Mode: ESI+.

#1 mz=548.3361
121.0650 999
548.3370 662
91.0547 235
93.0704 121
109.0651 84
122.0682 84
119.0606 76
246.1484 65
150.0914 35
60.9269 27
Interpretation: Small ions: 119.0606 C7H7N2+, 93.0704 C7H9+, 91.0547 C7H7+. Formula: undetermined. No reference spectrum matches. Retention time: 697 s.

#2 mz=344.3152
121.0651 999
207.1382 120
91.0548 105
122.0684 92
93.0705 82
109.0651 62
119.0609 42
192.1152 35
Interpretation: Ion formula probably C20H42NO3+. Retention time: 697 s.
Fragment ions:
  m/z 121.0651 C8H9O+
  m/z 109.0651 C7H9O+
  m/z 93.0705 C7H9+
  m/z 91.0548 C7H7+

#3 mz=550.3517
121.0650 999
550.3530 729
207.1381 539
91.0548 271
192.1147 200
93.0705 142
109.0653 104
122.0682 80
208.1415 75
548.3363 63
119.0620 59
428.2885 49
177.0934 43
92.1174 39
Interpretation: Small ions: 109.0653 C7H9O+, 93.0705 C7H9+, 91.0548 C7H7+. Formula: undetermined. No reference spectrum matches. Retention time: 699 s.

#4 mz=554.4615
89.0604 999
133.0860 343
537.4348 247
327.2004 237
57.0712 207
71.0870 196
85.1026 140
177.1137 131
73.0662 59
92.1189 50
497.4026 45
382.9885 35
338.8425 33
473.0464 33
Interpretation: Ion formula probably C29H64NO8+. This spectrum alone may not be enough to confirm it. Retention time: 699 s.
Fragment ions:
  m/z 537.4348 C29H61O8+ (loss of NH3)
  m/z 327.2004 C14H31O8+
Possible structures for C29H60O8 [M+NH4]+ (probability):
  CCCCCCCCCCOCC(C)OCC(C)OCC(C)OCC(C)OCC(C)OCCOCCO (in silico), p=0.14
  other, p=0.86

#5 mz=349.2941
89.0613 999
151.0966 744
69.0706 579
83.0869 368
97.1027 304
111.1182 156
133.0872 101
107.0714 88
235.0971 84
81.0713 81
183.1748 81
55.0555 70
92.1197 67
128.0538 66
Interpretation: Small ions: 107.0714 C4H11O3+, 69.0706 C5H9+. Formula: undetermined. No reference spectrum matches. Retention time: 701 s.

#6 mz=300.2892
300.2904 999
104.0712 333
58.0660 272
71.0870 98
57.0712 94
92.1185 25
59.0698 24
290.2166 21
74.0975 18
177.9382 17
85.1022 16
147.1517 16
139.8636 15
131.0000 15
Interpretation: The ion is C18H38NO2+. This scan alone may not settle the call. Retention time: 701 s.
Fragment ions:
  m/z 300.2904 precursor
  m/z 104.0712 C4H10NO2+
  m/z 85.1022 C6H13+
  m/z 74.0975 C4H12N+
  m/z 58.0660 C3H8N+

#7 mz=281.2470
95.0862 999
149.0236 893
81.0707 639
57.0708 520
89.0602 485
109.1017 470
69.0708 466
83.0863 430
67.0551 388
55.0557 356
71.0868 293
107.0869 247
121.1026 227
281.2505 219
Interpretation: The ion is C18H33O2+. Retention time: 702 s.
Fragment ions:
  m/z 281.2505 precursor
  m/z 109.1017 C8H13+
  m/z 95.0862 C7H11+
  m/z 83.0863 C6H11+
  m/z 81.0707 C6H9+
  m/z 69.0708 C5H9+
  m/z 67.0551 C5H7+
  m/z 57.0708 C4H9+

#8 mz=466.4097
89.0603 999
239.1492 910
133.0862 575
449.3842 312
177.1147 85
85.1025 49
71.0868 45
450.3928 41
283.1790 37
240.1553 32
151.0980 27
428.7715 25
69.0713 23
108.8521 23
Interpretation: [M+NH4]+ of C25H52O6; a weak lead is CCCCCCCCCCCCCCCOCCOCCOCCOCCOCCO or something close to it. Retention time: 704 s.
Fragment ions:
  m/z 449.3842 C25H53O6+ (loss of NH3)
  m/z 239.1492 C10H23O6+
Possible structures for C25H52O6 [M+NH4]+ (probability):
  CCCCCCCCCCCCCCCOCCOCCOCCOCCOCCO, p=0.52
  other, p=0.48

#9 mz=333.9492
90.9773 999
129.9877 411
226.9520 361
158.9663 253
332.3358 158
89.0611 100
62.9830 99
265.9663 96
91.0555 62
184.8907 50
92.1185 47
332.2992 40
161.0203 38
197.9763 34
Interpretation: Likely inorganic or metal-containing ion. Retention time: 705 s.

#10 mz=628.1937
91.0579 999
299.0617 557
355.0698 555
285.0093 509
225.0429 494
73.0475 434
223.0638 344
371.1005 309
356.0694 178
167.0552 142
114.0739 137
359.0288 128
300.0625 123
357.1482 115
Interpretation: Likely siloxane background ion. Retention time: 707 s.

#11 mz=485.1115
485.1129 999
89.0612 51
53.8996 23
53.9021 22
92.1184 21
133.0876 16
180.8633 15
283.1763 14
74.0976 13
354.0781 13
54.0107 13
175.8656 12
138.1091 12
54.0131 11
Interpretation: The ion is C23H21F3N2NaO3S+. This ion alone may not settle the call. Retention time: 709 s.

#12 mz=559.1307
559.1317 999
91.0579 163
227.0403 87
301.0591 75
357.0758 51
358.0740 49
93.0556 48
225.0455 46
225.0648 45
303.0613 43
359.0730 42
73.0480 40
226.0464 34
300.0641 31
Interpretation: Small ions: 93.0556 C3H9O3+. Formula: undetermined. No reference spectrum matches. Retention time: 714 s.

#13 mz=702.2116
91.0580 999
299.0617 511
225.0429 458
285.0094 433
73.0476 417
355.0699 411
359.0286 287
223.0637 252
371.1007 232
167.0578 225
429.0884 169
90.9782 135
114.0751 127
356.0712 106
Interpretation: Likely siloxane background ion. Retention time: 715 s.

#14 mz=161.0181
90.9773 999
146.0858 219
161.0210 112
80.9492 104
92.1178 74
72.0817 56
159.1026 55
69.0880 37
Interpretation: Formula: undetermined. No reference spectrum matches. Retention time: 716 s.

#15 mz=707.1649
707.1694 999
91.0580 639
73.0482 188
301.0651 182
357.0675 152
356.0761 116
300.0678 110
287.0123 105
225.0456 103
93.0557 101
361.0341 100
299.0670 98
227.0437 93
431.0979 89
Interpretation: Small ions: 93.0557 C3H9O3+. Formula: undetermined. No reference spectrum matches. Retention time: 717 s.

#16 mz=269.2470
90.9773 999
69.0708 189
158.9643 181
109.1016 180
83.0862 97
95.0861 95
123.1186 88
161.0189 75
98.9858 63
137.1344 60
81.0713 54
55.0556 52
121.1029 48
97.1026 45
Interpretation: Ion formula probably C17H33O2+. This spectrum alone may not be enough to confirm it. Some main peaks are unassigned, so the spectrum may be mixed. Retention time: 720 s.

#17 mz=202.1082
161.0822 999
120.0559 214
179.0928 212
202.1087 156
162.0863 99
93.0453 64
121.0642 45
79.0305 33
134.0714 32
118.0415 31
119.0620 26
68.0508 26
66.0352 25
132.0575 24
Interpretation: The ion is C10H12N5+. This scan alone may not settle the call. Retention time: 721 s.
Fragment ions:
  m/z 202.1087 precursor
  m/z 161.0822 C8H9N4+ (loss of C2H3N)
  m/z 120.0559 C6H6N3+ (loss of C4H6N2)
  m/z 93.0453 C5H5N2+

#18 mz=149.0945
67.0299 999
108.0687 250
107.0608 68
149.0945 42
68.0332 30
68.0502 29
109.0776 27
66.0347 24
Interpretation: Small ions: 107.0608 C6H7N2+. Formula: undetermined. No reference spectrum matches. Retention time: 723 s.

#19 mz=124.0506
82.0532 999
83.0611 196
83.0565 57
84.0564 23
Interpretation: Ion C5H6N3O+, likely [M+H]+ of C5H5N3O; structure open. Retention time: 727 s.
Possible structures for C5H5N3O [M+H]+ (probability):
  Pyrazinamide, NC(=O)c1cnccn1, p=0.16
  5-(isocyanatomethyl)-1H-imidazole, O=C=NCc1cnc[nH]1, p=0.03
  other, p=0.81

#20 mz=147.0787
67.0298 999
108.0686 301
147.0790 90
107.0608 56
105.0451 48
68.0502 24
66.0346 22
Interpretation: Small ions: 107.0608 C6H7N2+. Formula: undetermined. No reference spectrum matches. Retention time: 727 s.

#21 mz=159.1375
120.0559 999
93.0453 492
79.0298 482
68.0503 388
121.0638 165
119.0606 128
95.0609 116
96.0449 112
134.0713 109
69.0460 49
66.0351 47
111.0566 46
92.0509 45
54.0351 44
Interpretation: Formula: undetermined. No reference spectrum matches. Retention time: 741 s.

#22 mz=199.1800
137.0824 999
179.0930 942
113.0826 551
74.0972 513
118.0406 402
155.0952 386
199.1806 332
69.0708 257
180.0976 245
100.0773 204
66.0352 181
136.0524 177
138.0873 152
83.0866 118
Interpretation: Ion formula probably C11H23N2O+. This spectrum alone may not be enough to confirm it. Some main peaks are unassigned, so the spectrum may be mixed. Retention time: 741 s.

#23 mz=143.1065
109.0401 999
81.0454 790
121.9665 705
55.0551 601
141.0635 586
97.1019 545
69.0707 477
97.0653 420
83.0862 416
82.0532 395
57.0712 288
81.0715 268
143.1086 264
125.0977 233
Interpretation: Ion C8H15O2+, likely [M+H]+ of C8H14O2; structure open. Some main peaks are unassigned, so the spectrum may be mixed. Retention time: 741 s.

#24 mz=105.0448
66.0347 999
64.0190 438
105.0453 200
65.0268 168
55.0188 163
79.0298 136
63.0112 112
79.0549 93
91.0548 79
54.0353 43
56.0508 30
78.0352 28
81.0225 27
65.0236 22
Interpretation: Ion formula probably C6H5N2+. Retention time: 742 s.
Fragment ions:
  m/z 105.0453 precursor
  m/z 79.0298 C4H3N2+ (loss of C2H2)
  m/z 66.0347 C4H4N+ (loss of C2HN)
  m/z 65.0268 C4H3N+•
  m/z 64.0190 C4H2N+ (loss of C2H3N)
  m/z 63.0112 C4HN+•

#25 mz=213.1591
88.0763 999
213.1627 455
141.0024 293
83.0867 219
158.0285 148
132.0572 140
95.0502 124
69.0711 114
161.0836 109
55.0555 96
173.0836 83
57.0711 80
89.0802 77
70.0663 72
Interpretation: Ion formula probably C11H21N2O2+. This spectrum alone may not be enough to confirm it. Retention time: 743 s.
Fragment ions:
  m/z 213.1627 precursor
  m/z 95.0502 C6H7O+
  m/z 88.0763 C4H10NO+
  m/z 83.0867 C6H11+
  m/z 70.0663 C4H8N+
Possible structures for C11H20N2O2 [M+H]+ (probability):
  N-cyclohexylmorpholine-4-carboxamide, O=C(NC1CCCCC1)N1CCOCC1, p=0.24
  other, p=0.76

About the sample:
Study organism: Law enforcement seizures, Powder
Preparation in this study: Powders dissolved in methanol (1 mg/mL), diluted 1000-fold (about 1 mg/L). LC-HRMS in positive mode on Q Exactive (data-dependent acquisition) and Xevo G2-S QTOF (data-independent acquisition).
This injection: material: seized new psychoactive substance powder dissolved in methanol; extract: methanol
Dataset: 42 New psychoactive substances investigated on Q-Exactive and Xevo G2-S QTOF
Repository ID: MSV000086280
